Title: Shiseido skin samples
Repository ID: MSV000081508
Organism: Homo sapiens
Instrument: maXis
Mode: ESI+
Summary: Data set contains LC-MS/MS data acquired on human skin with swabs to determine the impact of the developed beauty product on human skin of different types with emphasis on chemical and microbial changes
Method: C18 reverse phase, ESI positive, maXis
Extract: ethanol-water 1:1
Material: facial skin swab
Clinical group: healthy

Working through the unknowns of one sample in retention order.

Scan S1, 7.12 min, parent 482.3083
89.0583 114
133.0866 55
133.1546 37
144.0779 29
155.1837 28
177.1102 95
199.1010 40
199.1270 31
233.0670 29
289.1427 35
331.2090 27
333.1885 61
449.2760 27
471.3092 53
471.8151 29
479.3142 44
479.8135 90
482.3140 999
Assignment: Low-mass fragments fit 89.0583 C4H9O2+. No formula scored well. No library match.

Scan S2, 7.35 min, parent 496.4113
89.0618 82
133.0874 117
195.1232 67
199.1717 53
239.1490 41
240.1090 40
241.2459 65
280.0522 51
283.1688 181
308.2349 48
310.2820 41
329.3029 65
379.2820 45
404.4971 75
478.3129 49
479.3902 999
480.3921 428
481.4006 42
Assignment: Tentative formulas, best first: C28H54N3O4+ 0.09. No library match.

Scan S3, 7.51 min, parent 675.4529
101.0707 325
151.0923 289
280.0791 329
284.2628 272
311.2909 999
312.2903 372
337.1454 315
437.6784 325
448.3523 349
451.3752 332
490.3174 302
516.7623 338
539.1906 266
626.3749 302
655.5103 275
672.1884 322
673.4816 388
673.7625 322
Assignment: Low-mass fragments fit 101.0707 C4H9N2O+. No formula scored well. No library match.
